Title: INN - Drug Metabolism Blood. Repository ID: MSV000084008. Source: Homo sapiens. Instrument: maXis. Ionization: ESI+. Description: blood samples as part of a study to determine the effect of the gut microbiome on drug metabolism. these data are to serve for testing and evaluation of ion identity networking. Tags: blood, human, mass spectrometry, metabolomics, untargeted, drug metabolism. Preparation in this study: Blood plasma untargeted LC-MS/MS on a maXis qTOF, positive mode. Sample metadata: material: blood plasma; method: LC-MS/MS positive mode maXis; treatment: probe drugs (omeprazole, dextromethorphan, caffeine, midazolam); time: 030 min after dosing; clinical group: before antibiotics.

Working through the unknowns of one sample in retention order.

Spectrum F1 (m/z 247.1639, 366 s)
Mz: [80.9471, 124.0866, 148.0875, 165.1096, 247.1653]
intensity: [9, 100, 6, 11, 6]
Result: Ion formula C12H19N6+; adduct and structure open. A better scan would help confirm this.
Peak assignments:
- 124.0866 C6H10N3+
- 148.0875 C8H10N3+ (loss of C4H9N3)
- 247.1653 precursor

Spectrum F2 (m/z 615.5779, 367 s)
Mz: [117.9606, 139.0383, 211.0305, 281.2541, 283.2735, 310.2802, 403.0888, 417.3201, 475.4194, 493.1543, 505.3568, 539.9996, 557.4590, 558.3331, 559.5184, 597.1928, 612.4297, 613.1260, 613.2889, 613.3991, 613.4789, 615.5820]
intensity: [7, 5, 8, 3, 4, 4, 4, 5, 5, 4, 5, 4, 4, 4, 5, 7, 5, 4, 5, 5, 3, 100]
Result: Ion formula probably C38H76N2NaO2+. Another ion of the same compound would help confirm this.

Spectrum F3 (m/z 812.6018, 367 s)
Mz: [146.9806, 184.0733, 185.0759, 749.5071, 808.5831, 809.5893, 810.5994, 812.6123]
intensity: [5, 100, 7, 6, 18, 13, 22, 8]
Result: Tentatively the lipid PC 38:4 (C46H84NO8P, [M+H]+). The selected precursor is its M+2 isotope peak.

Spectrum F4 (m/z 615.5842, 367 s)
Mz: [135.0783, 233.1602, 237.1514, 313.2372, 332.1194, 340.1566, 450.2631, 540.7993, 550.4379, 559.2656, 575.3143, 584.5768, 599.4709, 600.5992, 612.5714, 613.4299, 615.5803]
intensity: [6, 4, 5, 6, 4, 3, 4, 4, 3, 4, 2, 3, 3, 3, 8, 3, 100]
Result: Ion formula probably C38H76N2NaO2+. Another ion of the same compound would help confirm this.

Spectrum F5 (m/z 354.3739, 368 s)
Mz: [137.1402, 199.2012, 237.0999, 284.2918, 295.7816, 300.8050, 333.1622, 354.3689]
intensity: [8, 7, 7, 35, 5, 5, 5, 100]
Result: Ion formula probably C23H48NO+.

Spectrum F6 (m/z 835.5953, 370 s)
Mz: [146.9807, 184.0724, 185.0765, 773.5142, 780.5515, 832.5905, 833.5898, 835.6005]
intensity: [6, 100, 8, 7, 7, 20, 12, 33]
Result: Ion formula probably C47H84N2O8P+.
Peak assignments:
- 773.5142 C44H74N2O7P+ (loss of C3H10O)
- 780.5515 C44H79NO8P+ (loss of C3H5N)
- 835.6005 precursor

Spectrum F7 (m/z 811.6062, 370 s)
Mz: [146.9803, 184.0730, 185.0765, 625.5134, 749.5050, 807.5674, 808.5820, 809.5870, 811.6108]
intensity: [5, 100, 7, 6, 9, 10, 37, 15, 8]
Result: Likely the lipid PC 38:4 (C46H84NO8P, [M+H]+). The selected precursor is its M+1 isotope peak.

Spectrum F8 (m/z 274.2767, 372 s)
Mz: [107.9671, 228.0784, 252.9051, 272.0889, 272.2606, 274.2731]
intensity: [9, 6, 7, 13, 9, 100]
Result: Ion formula probably C16H36NO2+.

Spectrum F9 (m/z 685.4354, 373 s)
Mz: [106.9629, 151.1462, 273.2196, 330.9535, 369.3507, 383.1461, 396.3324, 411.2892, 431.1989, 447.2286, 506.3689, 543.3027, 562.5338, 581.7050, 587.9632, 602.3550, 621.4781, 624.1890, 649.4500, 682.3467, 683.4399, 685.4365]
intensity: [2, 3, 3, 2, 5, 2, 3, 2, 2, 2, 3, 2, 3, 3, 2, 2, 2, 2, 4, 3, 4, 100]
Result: Ion formula C42H63NaO4P+; adduct and structure open. Another ion of the same compound would help confirm this.

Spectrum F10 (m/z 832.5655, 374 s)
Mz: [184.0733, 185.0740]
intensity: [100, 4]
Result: Ion formula probably C44H83NO11P+.
Possible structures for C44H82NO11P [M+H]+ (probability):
- p-isopgf2-pc, CCCCCCCCCCCCCCCC(=O)OCC(COP(=O)([O-])OCC[N+](C)(C)C)OC(=O)CCCC=CCC1C(O)CC(O)C1C=CC(O)CCCCC (0.21)
- CCCCCCCCCCCCCCCCOCC(COP(=O)([O-])OCC[N+](C)(C)C)OC(=O)CCCC=CCC1C2CC(OO2)C1C=CC(CCCCC)OO (0.04)
- not listed (0.75)

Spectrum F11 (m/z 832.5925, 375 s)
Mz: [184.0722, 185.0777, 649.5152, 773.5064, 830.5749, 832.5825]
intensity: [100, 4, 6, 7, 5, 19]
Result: Likely the lipid PC 40:7 (C48H82NO8P, [M+H]+).
Peak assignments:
- 773.5064 C45H74O8P+ (loss of C3H9N)
- 832.5825 precursor

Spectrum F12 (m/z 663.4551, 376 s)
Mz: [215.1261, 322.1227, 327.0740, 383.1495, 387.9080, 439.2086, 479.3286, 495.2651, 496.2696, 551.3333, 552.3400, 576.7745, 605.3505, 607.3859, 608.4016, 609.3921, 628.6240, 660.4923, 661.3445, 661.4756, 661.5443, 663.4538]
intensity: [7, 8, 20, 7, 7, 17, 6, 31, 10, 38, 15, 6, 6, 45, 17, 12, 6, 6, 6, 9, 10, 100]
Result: Ion C42H64O4P+, likely [M+H]+ of C42H63O4P; structure open. Class: Organic phosphoric acids and derivatives.
Peak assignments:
- 439.2086 C26H32O4P+
- 479.3286 C28H48O4P+
- 495.2651 C30H40O4P+
- 551.3333 C34H48O4P+
- 607.3859 C38H56O4P+ (loss of C4H8)
- 663.4538 precursor
Possible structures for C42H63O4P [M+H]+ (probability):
- Tris(2,4-di-tert-butylphenyl)phosphate, CC(C)(C)c1ccc(OP(=O)(Oc2ccc(C(C)(C)C)cc2C(C)(C)C)Oc2ccc(C(C)(C)C)cc2C(C)(C)C)c(C(C)(C)C)c1 (0.35)
- tris(2,6-ditert-butylphenyl) phosphate, CC(C)(C)c1cccc(C(C)(C)C)c1OP(=O)(Oc1c(C(C)(C)C)cccc1C(C)(C)C)Oc1c(C(C)(C)C)cccc1C(C)(C)C (0.06)
- tris(2,5-ditert-butylphenyl) phosphate, CC(C)(C)c1ccc(C(C)(C)C)c(OP(=O)(Oc2cc(C(C)(C)C)ccc2C(C)(C)C)Oc2cc(C(C)(C)C)ccc2C(C)(C)C)c1 (0.04)
- CC(C)(C)c1cc(OP(=O)(Oc2ccc(C(C)(C)C)cc2C(C)(C)C)Oc2ccc(C(C)(C)C)cc2C(C)(C)C)cc(C(C)(C)C)c1 (0.03)
- not listed (0.52)

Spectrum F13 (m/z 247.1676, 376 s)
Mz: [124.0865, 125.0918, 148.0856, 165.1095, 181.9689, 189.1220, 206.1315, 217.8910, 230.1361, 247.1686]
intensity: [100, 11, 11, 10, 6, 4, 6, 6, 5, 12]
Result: Ion formula probably C12H19N6+. A better scan would help confirm this.
Peak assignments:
- 124.0865 C6H10N3+
- 148.0856 C8H10N3+ (loss of C4H9N3)
- 247.1686 precursor

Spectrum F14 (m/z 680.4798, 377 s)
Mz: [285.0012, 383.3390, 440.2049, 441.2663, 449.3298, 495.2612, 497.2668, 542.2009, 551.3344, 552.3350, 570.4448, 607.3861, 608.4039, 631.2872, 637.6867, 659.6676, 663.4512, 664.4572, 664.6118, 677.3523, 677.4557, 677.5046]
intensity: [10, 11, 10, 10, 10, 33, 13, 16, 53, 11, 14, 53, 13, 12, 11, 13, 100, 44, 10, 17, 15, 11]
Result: [M+NH4]+ of C42H63O4P, probably Tris(2,4-di-tert-butylphenyl)phosphate, CC(C)(C)c1ccc(OP(=O)(Oc2ccc(C(C)(C)C)cc2C(C)(C)C)Oc2ccc(C(C)(C)C)cc2C(C)(C)C)c(C(C)(C)C)c1.
Peak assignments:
- 495.2612 C30H40O4P+
- 551.3344 C34H48O4P+
- 607.3861 C38H56O4P+ (loss of C4H11N)
- 663.4512 C42H64O4P+ (loss of NH3)
Possible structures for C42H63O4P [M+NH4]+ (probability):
- Tris(2,4-di-tert-butylphenyl)phosphate, CC(C)(C)c1ccc(OP(=O)(Oc2ccc(C(C)(C)C)cc2C(C)(C)C)Oc2ccc(C(C)(C)C)cc2C(C)(C)C)c(C(C)(C)C)c1 (0.79)
- not listed (0.21)

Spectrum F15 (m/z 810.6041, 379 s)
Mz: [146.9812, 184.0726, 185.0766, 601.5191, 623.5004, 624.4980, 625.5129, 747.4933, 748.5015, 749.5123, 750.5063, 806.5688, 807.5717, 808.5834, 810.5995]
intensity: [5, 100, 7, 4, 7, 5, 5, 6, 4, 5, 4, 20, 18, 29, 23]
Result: Ion C46H85NO8P+, likely [M+H]+ of C46H84NO8P; structure open. Class: Glycerophospholipids. A better scan would help confirm this.
Peak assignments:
- 601.5191 C39H69O4+
- 623.5004 C34H72O7P+
- 624.4980 C33H71NO7P+
- 810.5995 precursor

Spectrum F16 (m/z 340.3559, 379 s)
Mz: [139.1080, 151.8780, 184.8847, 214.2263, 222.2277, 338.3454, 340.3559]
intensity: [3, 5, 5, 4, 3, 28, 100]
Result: Ion formula probably C22H46NO+. A better scan would help confirm this.

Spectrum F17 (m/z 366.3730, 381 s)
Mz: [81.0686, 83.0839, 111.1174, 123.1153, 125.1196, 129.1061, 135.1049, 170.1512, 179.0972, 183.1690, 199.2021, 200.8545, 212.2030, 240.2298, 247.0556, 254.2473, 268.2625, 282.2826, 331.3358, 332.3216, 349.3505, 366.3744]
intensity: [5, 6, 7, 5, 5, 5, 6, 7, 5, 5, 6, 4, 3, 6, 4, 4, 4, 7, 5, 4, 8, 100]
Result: Ion formula probably C24H48NO+. A better scan would help confirm this.
Peak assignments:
- 81.0686 C6H9+
- 83.0839 C6H11+
- 111.1174 C8H15+
- 123.1153 C9H15+
- 212.2030 C13H26NO+
- 240.2298 C15H30NO+
- 254.2473 C16H32NO+
- 268.2625 C17H34NO+ (loss of C7H14)
- 331.3358 C24H43+ (loss of H2O + NH3)
- 349.3505 C24H45O+ (loss of NH3)
- 366.3744 precursor

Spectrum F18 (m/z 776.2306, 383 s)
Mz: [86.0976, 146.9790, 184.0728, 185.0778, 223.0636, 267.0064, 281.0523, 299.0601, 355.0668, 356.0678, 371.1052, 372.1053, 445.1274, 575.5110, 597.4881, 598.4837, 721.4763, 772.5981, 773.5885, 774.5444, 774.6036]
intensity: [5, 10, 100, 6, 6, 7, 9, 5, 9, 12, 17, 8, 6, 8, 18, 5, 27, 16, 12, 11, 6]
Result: Likely siloxane background ion. A better scan would help confirm this.

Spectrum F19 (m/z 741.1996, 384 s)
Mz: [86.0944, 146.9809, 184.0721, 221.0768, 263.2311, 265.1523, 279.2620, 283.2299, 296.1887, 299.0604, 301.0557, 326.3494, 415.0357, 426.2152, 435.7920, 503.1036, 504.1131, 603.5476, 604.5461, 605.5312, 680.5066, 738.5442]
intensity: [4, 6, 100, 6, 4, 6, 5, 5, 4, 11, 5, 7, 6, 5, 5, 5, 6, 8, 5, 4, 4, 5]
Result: Likely siloxane background ion. A better scan would help confirm this.

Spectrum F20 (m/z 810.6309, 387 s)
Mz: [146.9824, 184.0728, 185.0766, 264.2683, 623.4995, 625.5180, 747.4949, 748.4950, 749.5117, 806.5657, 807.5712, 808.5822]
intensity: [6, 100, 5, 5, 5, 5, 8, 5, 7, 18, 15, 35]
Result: Ion formula probably C45H90NNaO7P+. Another ion of the same compound would help confirm this.
Peak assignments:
- 623.4995 C34H72O7P+
- 625.5180 C34H74O7P+

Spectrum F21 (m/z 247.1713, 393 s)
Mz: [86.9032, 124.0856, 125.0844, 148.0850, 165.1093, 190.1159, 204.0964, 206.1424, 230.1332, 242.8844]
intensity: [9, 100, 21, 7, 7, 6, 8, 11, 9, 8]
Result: Ion formula probably C16H23O2+. A better scan would help confirm this. Some main peaks are unassigned, so the spectrum may be mixed.

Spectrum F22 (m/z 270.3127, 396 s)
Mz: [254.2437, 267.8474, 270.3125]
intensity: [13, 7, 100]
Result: Ion formula probably C18H40N+. A better scan would help confirm this.
